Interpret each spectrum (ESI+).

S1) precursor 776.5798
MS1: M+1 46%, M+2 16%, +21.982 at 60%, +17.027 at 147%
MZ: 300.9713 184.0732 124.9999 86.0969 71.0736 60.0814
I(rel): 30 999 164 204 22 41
annotation: - [C5H15NO4P+] [C2H6O4P+] [C5H12N+] - [C3H10N+]
Assignment: Ion C42H83NO9P+, likely [M+H]+ of C42H82NO9P; structure open. Likely class: Glycerophospholipids. Eluted at 653 s. CE 40.

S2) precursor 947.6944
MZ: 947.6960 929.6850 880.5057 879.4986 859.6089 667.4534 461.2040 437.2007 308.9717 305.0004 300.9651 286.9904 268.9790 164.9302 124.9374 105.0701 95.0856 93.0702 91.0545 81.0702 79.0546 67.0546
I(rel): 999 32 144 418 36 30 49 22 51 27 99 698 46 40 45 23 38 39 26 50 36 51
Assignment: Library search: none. No confident formula. Small ions: 95.0856 C7H11+, 93.0702 C7H9+, 81.0702 C6H9+, 79.0546 C6H7+, 67.0546 C5H7+. The spectrum may be mixed. Eluted at 653 s. CE 40.

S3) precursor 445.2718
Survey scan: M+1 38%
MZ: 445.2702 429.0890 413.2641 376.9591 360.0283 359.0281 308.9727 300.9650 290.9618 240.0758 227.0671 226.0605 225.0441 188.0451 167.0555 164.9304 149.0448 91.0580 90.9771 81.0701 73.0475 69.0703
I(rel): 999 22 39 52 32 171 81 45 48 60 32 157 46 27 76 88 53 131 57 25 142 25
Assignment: Likely siloxane background ion. Eluted at 653 s. CE 40.

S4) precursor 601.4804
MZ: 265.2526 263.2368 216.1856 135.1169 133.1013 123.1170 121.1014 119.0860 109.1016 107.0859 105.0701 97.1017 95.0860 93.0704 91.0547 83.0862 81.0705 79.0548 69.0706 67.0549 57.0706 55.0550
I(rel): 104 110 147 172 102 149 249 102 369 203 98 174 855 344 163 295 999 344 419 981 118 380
annotation: [C18H33O+] [C18H31O+] - [C10H15+] [C10H13+] [C9H15+] [C9H13+] [C9H11+] [C8H13+] [C8H11+] [C8H9+] [C7H13+] [C7H11+] [C7H9+] [C7H7+] [C6H11+] [C6H9+] [C6H7+] [C5H9+] [C5H7+] [C4H9+] [C4H7+]
Assignment: Ion formula probably C36H66NaO5+. The spectrum may be mixed. Eluted at 653 s. CE 40.

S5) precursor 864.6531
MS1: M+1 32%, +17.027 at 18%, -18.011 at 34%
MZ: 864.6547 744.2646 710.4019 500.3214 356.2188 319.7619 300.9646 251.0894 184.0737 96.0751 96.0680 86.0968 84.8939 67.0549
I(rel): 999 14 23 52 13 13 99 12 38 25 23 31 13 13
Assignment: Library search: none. No confident formula. Small ions: 86.0968 C5H12N+, 67.0549 C5H7+. Eluted at 653 s. CE 40.

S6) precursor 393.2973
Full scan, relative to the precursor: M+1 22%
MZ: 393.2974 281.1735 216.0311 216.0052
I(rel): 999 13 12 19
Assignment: Ion formula probably C22H42NaO4+. Eluted at 654 s. CE 40.

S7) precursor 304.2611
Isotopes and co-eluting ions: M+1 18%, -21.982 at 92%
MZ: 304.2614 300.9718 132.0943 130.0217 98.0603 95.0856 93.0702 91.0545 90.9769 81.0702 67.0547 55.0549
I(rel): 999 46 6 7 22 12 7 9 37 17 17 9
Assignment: Ion formula probably C18H35NNaO+. Possibly formed in the source. Eluted at 654 s. CE 40.

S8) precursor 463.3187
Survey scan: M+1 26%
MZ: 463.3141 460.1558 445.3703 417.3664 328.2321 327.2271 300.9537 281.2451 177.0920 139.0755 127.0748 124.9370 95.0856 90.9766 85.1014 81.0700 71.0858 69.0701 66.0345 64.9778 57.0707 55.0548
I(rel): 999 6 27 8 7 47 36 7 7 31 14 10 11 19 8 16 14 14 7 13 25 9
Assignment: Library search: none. No confident formula. Small ions: 95.0856 C7H11+, 85.1014 C6H13+, 81.0700 C6H9+, 71.0858 C5H11+, 69.0701 C5H9+, 66.0345 C4H4N+, 57.0707 C4H9+, 55.0548 C4H7+. Eluted at 654 s. CE 40.

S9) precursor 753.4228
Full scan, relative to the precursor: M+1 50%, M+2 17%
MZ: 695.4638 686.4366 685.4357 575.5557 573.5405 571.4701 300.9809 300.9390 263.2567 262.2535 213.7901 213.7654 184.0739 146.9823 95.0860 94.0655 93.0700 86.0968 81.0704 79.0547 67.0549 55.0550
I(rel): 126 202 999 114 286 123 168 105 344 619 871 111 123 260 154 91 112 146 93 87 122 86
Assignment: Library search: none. No confident formula. Small ions: 95.0860 C7H11+, 94.0655 C6H8N+, 93.0700 C7H9+, 86.0968 C5H12N+, 81.0704 C6H9+, 79.0547 C6H7+, 67.0549 C5H7+, 55.0550 C4H7+. Eluted at 654 s. CE 40.

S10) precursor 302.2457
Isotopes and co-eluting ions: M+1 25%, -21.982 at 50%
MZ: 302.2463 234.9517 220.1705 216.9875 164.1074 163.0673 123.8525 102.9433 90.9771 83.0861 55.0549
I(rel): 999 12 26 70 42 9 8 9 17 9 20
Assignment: Composition C18H33NNaO+; not identified further. Another ion of the same compound would help confirm this. Eluted at 654 s. CE 40.

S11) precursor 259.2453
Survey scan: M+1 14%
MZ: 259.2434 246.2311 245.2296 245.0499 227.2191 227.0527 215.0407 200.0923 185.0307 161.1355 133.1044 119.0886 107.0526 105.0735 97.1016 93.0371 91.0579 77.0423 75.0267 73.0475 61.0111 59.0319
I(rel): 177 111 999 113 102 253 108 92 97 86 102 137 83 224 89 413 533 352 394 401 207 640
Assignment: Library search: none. No confident formula. Neutral losses: CH4O to 227.2191. Eluted at 654 s. CE 40.

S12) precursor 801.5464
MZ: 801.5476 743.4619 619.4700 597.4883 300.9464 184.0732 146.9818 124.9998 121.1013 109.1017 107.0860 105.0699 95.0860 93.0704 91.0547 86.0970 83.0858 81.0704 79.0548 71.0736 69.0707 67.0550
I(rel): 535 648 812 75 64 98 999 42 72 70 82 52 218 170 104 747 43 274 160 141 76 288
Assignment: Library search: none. No confident formula. Small ions: 121.1013 C9H13+, 109.1017 C8H13+, 107.0860 C8H11+, 105.0699 C8H9+, 95.0860 C7H11+, 93.0704 C7H9+, 91.0547 C7H7+, 86.0970 C5H12N+, 81.0704 C6H9+, 79.0548 C6H7+, 69.0707 C5H9+, 67.0550 C5H7+. Eluted at 655 s. CE 40.

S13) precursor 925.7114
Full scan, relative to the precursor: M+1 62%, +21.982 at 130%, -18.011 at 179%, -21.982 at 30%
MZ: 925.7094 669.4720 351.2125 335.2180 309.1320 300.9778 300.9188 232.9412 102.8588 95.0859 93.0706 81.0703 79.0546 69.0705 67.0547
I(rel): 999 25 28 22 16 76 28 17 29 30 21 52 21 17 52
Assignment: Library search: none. No confident formula. Small ions: 95.0859 C7H11+, 93.0706 C7H9+, 81.0703 C6H9+, 79.0546 C6H7+, 69.0705 C5H9+, 67.0547 C5H7+. Eluted at 655 s. CE 40.

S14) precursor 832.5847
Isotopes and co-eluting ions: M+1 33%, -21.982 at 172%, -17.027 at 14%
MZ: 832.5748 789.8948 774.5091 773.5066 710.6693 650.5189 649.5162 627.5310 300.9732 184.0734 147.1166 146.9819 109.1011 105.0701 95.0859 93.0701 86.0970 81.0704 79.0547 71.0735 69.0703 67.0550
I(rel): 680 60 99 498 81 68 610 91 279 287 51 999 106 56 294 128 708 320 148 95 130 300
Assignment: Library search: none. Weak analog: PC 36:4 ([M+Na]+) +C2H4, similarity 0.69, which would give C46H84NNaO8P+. No confident formula. Small ions: 147.1166 C11H15+, 109.1011 C8H13+, 105.0701 C8H9+, 95.0859 C7H11+, 93.0701 C7H9+, 86.0970 C5H12N+, 81.0704 C6H9+, 79.0547 C6H7+, 69.0703 C5H9+, 67.0550 C5H7+. Eluted at 656 s. CE 40.

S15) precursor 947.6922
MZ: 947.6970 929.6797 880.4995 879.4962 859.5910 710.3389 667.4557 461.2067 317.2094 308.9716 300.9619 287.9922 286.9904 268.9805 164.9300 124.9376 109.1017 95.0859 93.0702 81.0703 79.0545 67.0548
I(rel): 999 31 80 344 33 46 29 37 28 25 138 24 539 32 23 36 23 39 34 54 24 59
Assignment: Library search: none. No confident formula. Small ions: 95.0859 C7H11+, 93.0702 C7H9+, 81.0703 C6H9+, 67.0548 C5H7+. The spectrum may be mixed. Eluted at 656 s. CE 40.

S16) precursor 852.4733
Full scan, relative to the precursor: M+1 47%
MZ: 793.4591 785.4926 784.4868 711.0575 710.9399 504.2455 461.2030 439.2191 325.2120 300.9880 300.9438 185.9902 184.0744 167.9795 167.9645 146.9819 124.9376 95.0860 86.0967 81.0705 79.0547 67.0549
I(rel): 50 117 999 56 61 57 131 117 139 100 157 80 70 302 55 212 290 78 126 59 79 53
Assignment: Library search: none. No confident formula. Small ions: 95.0860 C7H11+, 86.0967 C5H12N+, 81.0705 C6H9+, 79.0547 C6H7+, 67.0549 C5H7+. Eluted at 656 s. CE 40.

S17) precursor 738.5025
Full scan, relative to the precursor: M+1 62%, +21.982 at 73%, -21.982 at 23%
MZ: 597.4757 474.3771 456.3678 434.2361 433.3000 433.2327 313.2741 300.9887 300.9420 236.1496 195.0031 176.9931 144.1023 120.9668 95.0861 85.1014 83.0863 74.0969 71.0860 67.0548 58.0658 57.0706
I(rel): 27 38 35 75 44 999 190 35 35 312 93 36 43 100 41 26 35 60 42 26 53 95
annotation: - - - - - [C19H39NaO7P+] [C19H37O3+] - - [C10H22NO5+] [C3H9NaO6P+] - [C7H14NO2+] - [C7H11+] - - [C4H12N+] [C5H11+] - [C3H8N+] [C4H9+]
Assignment: Likely LNAPE 16:0/N-18:2, CCCCCC=CCC=CCCCCCCCC(=O)NCCOP(=O)(O)OCC(O)COC(=O)CCCCCCCCCCCCCCC or a close isomer (C39H74NO8P, [M+Na]+). Eluted at 656 s. CE 40.
Candidates for C39H74NO8P [M+Na]+, with the chance of each: 72% LNAPE 16:0/N-18:2, CCCCCC=CCC=CCCCCCCCC(=O)NCCOP(=O)(O)OCC(O)COC(=O)CCCCCCCCCCCCCCC | 28% none of these

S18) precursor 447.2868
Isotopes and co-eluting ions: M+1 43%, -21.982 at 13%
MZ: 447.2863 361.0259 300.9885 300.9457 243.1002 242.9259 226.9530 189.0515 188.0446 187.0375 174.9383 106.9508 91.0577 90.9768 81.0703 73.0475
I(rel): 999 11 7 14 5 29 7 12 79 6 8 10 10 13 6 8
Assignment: Ion formula probably C28H40NaO3+. Eluted at 657 s. CE 40.

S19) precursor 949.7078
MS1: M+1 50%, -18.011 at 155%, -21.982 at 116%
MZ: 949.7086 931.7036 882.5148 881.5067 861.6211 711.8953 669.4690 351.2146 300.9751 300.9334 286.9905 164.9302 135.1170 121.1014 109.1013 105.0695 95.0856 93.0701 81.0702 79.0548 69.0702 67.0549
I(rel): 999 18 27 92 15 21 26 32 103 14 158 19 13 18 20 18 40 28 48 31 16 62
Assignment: Ion formula probably C57H98NaO9+. Eluted at 657 s. CE 40.

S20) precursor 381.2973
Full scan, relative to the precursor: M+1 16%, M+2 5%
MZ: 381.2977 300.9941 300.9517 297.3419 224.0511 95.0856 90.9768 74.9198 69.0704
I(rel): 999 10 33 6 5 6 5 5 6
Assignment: Composition C21H42NaO4+; not identified further. Another ion of the same compound would help confirm this. Eluted at 658 s. CE 40.

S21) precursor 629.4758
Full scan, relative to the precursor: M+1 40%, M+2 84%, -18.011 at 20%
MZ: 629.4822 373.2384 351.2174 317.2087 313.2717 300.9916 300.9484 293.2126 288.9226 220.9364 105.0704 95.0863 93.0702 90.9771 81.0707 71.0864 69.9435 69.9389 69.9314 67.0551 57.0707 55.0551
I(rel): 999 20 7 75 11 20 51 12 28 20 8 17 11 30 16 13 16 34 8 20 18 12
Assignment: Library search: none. No confident formula. Small ions: 105.0704 C8H9+, 95.0863 C7H11+, 93.0702 C7H9+, 81.0707 C6H9+, 71.0864 C5H11+, 67.0551 C5H7+, 55.0551 C4H7+. Eluted at 658 s. CE 40.

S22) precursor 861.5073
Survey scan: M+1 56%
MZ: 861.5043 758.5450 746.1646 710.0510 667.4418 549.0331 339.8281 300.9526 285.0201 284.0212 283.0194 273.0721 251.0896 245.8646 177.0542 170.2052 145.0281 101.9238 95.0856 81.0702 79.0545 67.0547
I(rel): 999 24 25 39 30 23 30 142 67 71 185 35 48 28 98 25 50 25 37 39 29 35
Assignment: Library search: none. No confident formula. Small ions: 95.0856 C7H11+, 81.0702 C6H9+, 79.0545 C6H7+, 67.0547 C5H7+. Eluted at 658 s. CE 40.

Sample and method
Source: Triticum aestivum
MS platform: Thermo Q Exactive HF-X Orbitrap
Material: grain
Method: positive polarity, C18
Strain: Zhoumai 22
Extract: 80% methanol
Sample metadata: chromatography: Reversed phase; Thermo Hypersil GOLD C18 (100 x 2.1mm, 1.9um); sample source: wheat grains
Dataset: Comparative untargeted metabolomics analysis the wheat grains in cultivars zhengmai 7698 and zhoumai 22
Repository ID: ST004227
